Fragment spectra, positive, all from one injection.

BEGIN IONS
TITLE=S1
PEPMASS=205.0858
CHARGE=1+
81.034 70 C5H5O+
91.055 32 C7H7+
93.070 39 C7H9+
105.070 72 C8H9+
107.086 44 C8H11+ (C4H2O3 lost)
117.070 33 C9H9+ (C3H4O3 lost)
119.086 82 C9H11+ (C3H2O3 lost)
120.056 47
121.057 33
121.101 35
131.086 41
133.101 54
137.060 43 C8H9O2+ (C4H4O lost)
145.101 72
147.080 44
147.117 61
149.096 45
159.080 38 C11H11O+ (CH2O2 lost)
159.117 85
161.096 60 C11H13O+ (CO2 lost)
161.132 63
163.112 41
164.107 100
177.127 36
187.075 48 C12H11O2+ (H2O lost)
189.091 39
190.085 38
205.086 73 C12H13O3+ precursor
END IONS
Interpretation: Ion formula C12H13O3+; adduct and structure open. RT 224 s.

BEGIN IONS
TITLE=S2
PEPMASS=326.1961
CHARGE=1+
57.071 10 C4H9+
74.097 100
75.100 5
81.070 5 C6H9+
95.086 5 C7H11+
98.097 11
99.044 4
105.070 4
107.086 6 C8H11+
109.065 4 C7H9O+
119.086 4 C9H11+
123.081 4
137.060 7 C8H9O2+
145.101 4
147.080 4
159.080 6 C11H11O+
159.117 6
161.060 8 C10H9O2+
185.096 4
187.112 5
197.097 4
199.112 4
211.113 4
223.112 4 C16H15O+
229.123 4
253.159 5
265.159 10
283.170 7
END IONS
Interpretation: Tentative composition C17H28NO5+. RT 233 s.

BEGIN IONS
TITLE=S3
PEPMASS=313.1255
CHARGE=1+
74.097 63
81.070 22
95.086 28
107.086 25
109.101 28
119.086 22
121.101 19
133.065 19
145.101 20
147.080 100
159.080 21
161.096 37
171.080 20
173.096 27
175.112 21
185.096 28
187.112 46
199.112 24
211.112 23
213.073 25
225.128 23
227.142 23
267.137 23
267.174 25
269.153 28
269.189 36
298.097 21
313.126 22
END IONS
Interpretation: Fragments with one fitting formula: 171.080 C12H11O+, 161.096 C11H13O+, 119.086 C9H11+, 109.101 C8H13+, 107.086 C8H11+, 95.086 C7H11+, 81.070 C6H9+, 74.097 C4H12N+. RT 232 s.

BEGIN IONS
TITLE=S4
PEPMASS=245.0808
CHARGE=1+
105.070 3
119.086 4
121.029 100 C7H5O2+
122.032 9
131.086 4
143.086 4
145.101 5
151.039 6 C8H7O3+ (C6H6O lost)
157.101 5 C12H13+ (C2O4 lost)
159.081 3
159.117 6
161.096 3
171.117 3
173.096 3
173.132 4
185.096 3
185.133 3
187.112 5
199.112 3
201.092 3
201.127 7
229.086 6
229.123 4
233.083 4
245.081 11 C14H13O4+ precursor
END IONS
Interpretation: C14H13O4+; most likely C14H12O4 as [M+H]+. No structure assigned. RT 236 s.

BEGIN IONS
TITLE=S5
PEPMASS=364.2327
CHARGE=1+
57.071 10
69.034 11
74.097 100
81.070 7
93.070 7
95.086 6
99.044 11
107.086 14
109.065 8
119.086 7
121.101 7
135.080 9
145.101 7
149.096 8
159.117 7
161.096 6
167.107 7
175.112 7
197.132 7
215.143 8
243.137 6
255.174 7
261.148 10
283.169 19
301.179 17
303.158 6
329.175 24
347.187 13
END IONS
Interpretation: Tentative formulas, best first: C17H34NO7+, score 0.61. Under C17H34NO7+: peaks explained: 261.148 C16H21O3+, 215.143 C15H19O+, 197.132 C15H17+, 175.112 C12H15O+, 167.107 C10H15O2+, 161.096 C11H13O+, 119.086 C9H11+, 109.065 C7H9O+, 107.086 C8H11+, 99.044 C5H7O2+, 95.086 C7H11+, 93.070 C7H9+, 81.070 C6H9+, 69.034 C4H5O+, 57.071 C4H9+. RT 232 s.

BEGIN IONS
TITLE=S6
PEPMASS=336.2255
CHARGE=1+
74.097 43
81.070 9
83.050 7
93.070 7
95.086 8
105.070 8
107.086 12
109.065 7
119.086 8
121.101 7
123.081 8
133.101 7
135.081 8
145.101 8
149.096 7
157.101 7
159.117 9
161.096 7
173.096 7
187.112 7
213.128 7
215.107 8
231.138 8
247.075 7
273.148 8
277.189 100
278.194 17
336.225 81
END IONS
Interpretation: Fragments with one fitting formula: 119.086 C9H11+, 109.065 C7H9O+, 107.086 C8H11+, 105.070 C8H9+, 95.086 C7H11+, 93.070 C7H9+, 83.050 C5H7O+, 81.070 C6H9+, 74.097 C4H12N+. RT 227 s.

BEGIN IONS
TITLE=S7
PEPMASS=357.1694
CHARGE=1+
74.097 100
75.100 13
93.070 11 C7H9+
95.086 11 C7H11+
97.065 12 C6H9O+
107.086 16 C8H11+
119.086 13 C9H11+
121.101 12
123.081 11
133.101 11
137.060 54 C8H9O2+
145.101 11
149.096 10
151.039 30 C8H7O3+
153.055 21 C8H9O3+
161.060 14 C10H9O2+
161.096 10 C11H13O+
163.076 11 C10H11O2+
175.076 14 C11H11O2+
189.091 17 C12H13O2+
215.106 13 C14H15O2+
259.132 11
265.158 16
269.154 10 C18H21O2+ (C3H4O3 lost)
283.170 13 C19H23O2+ (C2H2O3 lost)
293.153 18 C20H21O2+ (CH2O2 + H2O lost)
311.164 47 C20H23O3+ (CH2O2 lost)
357.170 85 C21H25O5+ precursor
END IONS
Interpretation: Tentative composition C21H25O5+. RT 236 s.

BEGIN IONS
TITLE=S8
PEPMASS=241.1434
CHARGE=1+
57.034 55 C3H5O+
67.055 27 C5H7+
79.055 39 C6H7+
81.070 47 C6H9+
93.070 62 C7H9+
95.086 40 C7H11+
99.044 25 C5H7O2+
105.070 24 C8H9+
107.086 38 C8H11+
109.029 24 C6H5O2+
119.086 34 C9H11+
121.101 47
131.086 26
133.101 31
143.086 26 C11H11+ (C2H10O4 lost)
145.101 30
157.101 25 C12H13+ (CH8O4 lost)
159.117 30
161.096 24 C11H13O+ (C2H8O3 lost)
169.101 34 C13H13+ (H8O4 lost)
183.117 24
185.096 26
187.112 34 C13H15O+ (3 H2O lost)
197.097 34
197.133 37
199.112 27
205.122 34 C13H17O2+ (2 H2O lost)
225.066 100
END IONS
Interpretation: C13H21O4+; most likely C13H20O4 as [M+H]+. No structure assigned. RT 229 s.

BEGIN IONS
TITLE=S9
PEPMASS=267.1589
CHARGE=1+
81.070 54 C6H9+
93.070 45 C7H9+
95.086 56 C7H11+
99.044 54 C5H7O2+
105.070 43 C8H9+
107.086 57 C8H11+
109.065 37 C7H9O+
109.101 50 C8H13+
119.086 59 C9H11+
121.101 46
123.081 34
133.101 57
145.101 55
147.080 100
147.117 37 C11H15+
151.075 36 C9H11O2+
159.117 39
161.096 48 C11H13O+
161.132 41 C12H17+
173.096 52 C12H13O+ (C3H10O3 lost)
175.112 41 C12H15O+ (C3H8O3 lost)
187.112 34 C13H15O+ (C2H8O3 lost)
189.091 35 C12H13O2+ (C3H10O2 lost)
191.107 73 C12H15O2+ (C3H8O2 lost)
203.143 62 C14H19O+ (CH2O2 + H2O lost)
205.122 41 C13H17O2+ (C2H6O2 lost)
231.137 36
249.148 41
END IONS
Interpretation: C15H23O4+; most likely C15H22O4 as [M+H]+. No structure assigned. RT 231 s.
Possible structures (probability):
  30% CC1=COC2OC3(C)CCC4C(C)CCC1C24OO3 as [M+H]+
  12% Deoxyartemisinin, CC1CCC2C(C)C(=O)OC3OC4(C)CCC1C32O4 as [M+H]+
  4% Dihydroartemisinin, CC1CCC2C(C)C(O)OC3OC4(C)CCC1C32OO4 as [M+H-H2O]+
  54% none of these

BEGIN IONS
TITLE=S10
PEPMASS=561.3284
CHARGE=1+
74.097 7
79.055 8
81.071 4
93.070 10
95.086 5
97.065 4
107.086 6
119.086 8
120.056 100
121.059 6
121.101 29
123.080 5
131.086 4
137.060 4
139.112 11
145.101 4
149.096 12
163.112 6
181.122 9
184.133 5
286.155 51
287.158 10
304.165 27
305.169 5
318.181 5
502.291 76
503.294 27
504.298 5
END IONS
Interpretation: Fragments with one fitting formula: 163.112 C11H15O+, 139.112 C9H15O+, 120.056 C6H6N3+, 119.086 C9H11+, 107.086 C8H11+, 93.070 C7H9+, 79.055 C6H7+, 74.097 C4H12N+. Tentative formulas, best first: C29H45N4O7+, score 0.10. RT 236 s.

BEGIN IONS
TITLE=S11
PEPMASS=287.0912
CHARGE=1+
81.070 5 C6H9+
95.086 5
105.070 4
107.086 5 C8H11+
109.065 4 C7H9O+
119.086 4 C9H11+
145.101 5
147.044 11 C9H7O2+
147.080 4
151.075 4 C9H11O2+
157.101 5 C12H13+
159.080 6 C11H11O+
159.117 4
161.060 8 C10H9O2+
167.034 100 C8H7O4+
168.037 10
173.096 4 C12H13O+
183.117 4
185.096 4 C13H13O+
185.132 4
187.075 4 C12H11O2+
187.112 4 C13H15O+ (C3O4 lost)
225.127 4
231.138 6
241.122 4
243.138 11
245.106 7
287.092 23 C16H15O5+ precursor
END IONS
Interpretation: [M+H]+ of C16H14O5; probably Sakuranetin, COc1cc(O)c2c(c1)OC(c1ccc(O)cc1)CC2=O or a near isomer. RT 229 s.
Possible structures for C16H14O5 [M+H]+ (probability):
  29% Sakuranetin, COc1cc(O)c2c(c1)OC(c1ccc(O)cc1)CC2=O
  14% COc1cc(O)cc2c1C(=O)CC(c1ccc(O)cc1)O2
  8% Helichrysetin, COc1cc(O)cc(O)c1C(=O)C=Cc1ccc(O)cc1
  6% Poriol, Cc1c(O)cc2c(c1O)C(=O)CC(c1ccc(O)cc1)O2
  3% pisonivanone, Cc1c(O)cc(O)c2c1OC(c1ccccc1O)CC2=O
  40% none of these

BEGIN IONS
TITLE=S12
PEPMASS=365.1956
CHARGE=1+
74.097 100
81.070 11 C6H9+
83.050 15 C5H7O+
93.070 12 C7H9+
95.086 12 C7H11+
107.086 20 C8H11+
109.065 13 C7H9O+
109.101 12 C8H13+
119.086 15 C9H11+
123.081 11
133.101 12
135.080 15
145.101 12
147.080 11
149.096 12
157.101 12 C12H13+
159.117 12
161.096 11 C11H13O+
173.096 11 C12H13O+
175.112 12 C12H15O+
227.143 11 C16H19O+
243.139 13 C16H19O2+
245.154 11 C16H21O2+
283.170 12 C19H23O2+ (CH6O4 lost)
291.159 16 C17H23O4+ (C3H6O2 lost)
301.181 13 C19H25O3+ (CH2O2 + H2O lost)
347.187 14 C20H27O5+ (H2O lost)
365.197 16 C20H29O6+ precursor
END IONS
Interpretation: C20H29O6+; most likely C20H28O6 as [M+H]+. No structure assigned. RT 224 s.

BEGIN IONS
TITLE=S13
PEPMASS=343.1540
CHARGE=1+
56.050 10
70.029 7
74.097 39
81.070 7 C6H9+
95.086 7 C7H11+
107.086 9 C8H11+
120.045 16
121.101 9
125.060 6 C7H9O2+
131.049 7 C9H7O+
133.065 12 C9H9O+
137.060 27 C8H9O2+
149.060 10 C9H9O2+
149.096 85
150.099 8
151.075 7 C9H11O2+
153.055 58 C8H9O3+
163.075 18 C10H11O2+
166.123 23
175.075 6 C11H11O2+
184.133 100
185.136 11
203.106 7 C13H15O2+
226.144 9
241.122 6
281.152 8
299.163 9
343.153 7 C20H23O5+ precursor
END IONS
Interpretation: C20H23O5+; most likely C20H22O5 as [M+H]+. No structure assigned. RT 229 s.

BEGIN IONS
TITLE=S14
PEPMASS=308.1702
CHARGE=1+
55.055 26 C4H7+
69.034 98 C4H5O+
74.097 30 C4H12N+
81.070 19 C6H9+
83.050 60 C5H7O+
87.045 90 C4H7O2+
93.070 18 C7H9+
95.086 18 C7H11+
99.044 23 C5H7O2+
101.060 100 C5H9O2+
105.055 35 C4H9O3+
105.070 18 C8H9+
107.086 25 C8H11+
109.065 17 C7H9O+
119.086 22 C9H11+
133.101 20
135.080 37
145.101 21
147.117 22 C11H15+
149.096 18
157.101 17 C12H13+
159.117 21
175.112 89 C12H15O+
203.107 48
221.117 25
245.117 18
245.153 26
247.133 21
END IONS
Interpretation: Tentative composition C13H26NO7+. RT 227 s.

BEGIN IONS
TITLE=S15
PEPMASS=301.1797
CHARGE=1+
81.070 17 C6H9+
93.070 23 C7H9+
95.086 23 C7H11+
107.086 24 C8H11+
109.101 34 C8H13+
119.086 20 C9H11+
120.056 100
121.101 24
131.086 36
145.101 16
149.096 16
157.101 18 C12H13+
159.081 16 C11H11O+
171.080 20 C12H11O+
171.117 16 C13H15+
173.096 20 C12H13O+
187.075 45 C12H11O2+
197.132 18 C15H17+
199.112 21 C14H15O+
201.091 19 C13H13O2+
213.091 21 C14H13O2+ (C5H12O lost)
213.127 25 C15H17O+ (C4H8O2 lost)
215.107 16 C14H15O2+ (C5H10O lost)
225.127 16 C16H17O+ (C3H8O2 lost)
255.175 28 C18H23O+ (CH2O2 lost)
257.154 19 C17H21O2+ (C2H4O lost)
286.154 27
301.181 37 C19H25O3+ precursor
END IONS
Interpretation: Ion formula C19H25O3+; adduct and structure open. RT 228 s.

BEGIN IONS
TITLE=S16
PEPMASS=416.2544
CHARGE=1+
57.071 7 C4H9+
74.097 58 C4H12N+
79.055 5 C6H7+
81.070 6 C6H9+
83.050 6 C5H7O+
92.050 7 C6H6N+
93.070 11 C7H9+
95.050 5 C6H7O+
95.086 8 C7H11+
97.065 7 C6H9O+
99.044 7 C5H7O2+
107.086 8 C8H11+
119.086 11 C9H11+
120.045 18 C7H6NO+
120.056 100 C6H6N3+
121.101 27
123.081 9
134.060 7 C8H8NO+
135.117 7 C10H15+
139.112 21 C9H15O+
145.101 9
163.112 13 C11H15O+
181.122 16 C11H17O2+
232.133 15 C14H18NO2+
300.170 19
301.175 5
318.181 33
319.186 8
END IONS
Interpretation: Tentative composition C23H34N3O4+. RT 234 s.

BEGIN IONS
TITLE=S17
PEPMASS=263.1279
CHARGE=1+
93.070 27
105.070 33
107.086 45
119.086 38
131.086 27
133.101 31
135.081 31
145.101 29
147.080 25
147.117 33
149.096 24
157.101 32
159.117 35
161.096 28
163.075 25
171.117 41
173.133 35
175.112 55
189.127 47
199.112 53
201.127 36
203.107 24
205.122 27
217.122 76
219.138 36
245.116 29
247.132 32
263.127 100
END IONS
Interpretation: Mass differences fit CO2 to 219.138, CH2O2 to 217.122, CH2O2 + H2O to 199.112, C2H2O3 to 189.127. Fragments with one fitting formula: 173.133 C13H17+, 171.117 C13H15+, 161.096 C11H13O+, 157.101 C12H13+, 147.117 C11H15+, 119.086 C9H11+, 107.086 C8H11+, 105.070 C8H9+, 93.070 C7H9+. RT 227 s.

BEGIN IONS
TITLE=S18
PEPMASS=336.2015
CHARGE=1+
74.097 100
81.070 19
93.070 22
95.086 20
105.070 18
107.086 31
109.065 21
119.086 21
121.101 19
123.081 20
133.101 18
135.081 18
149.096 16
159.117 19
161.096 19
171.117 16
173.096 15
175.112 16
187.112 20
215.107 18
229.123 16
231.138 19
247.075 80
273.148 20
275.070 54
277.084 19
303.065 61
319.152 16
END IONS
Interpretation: Fragments with one fitting formula: 119.086 C9H11+, 109.065 C7H9O+, 107.086 C8H11+, 105.070 C8H9+, 95.086 C7H11+, 93.070 C7H9+, 81.070 C6H9+, 74.097 C4H12N+. RT 231 s.

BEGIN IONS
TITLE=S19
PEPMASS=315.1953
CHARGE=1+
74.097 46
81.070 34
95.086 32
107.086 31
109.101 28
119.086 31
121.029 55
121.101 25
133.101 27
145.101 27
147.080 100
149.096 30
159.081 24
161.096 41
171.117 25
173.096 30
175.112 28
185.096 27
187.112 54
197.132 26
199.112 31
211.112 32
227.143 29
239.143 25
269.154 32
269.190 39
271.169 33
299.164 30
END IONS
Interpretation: Mass differences fit CH2O2 to 269.190, C2H6O to 269.154. Fragments with one fitting formula: 173.096 C12H13O+, 171.117 C13H15+, 161.096 C11H13O+, 119.086 C9H11+, 109.101 C8H13+, 107.086 C8H11+, 95.086 C7H11+, 81.070 C6H9+, 74.097 C4H12N+. RT 232 s.

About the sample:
Source given for the study: environmental samples
MS platform: Q Exactive HF
Preparation in this study: Soil extracts analysed by LC-MS/MS on a Q Exactive HF in positive mode.
Material: forest soil
Method: positive mode LC-MS/MS, Q Exactive HF
Setting: forest
Study: Tuebingen Forest Soil Meta-Metabolome
Accession: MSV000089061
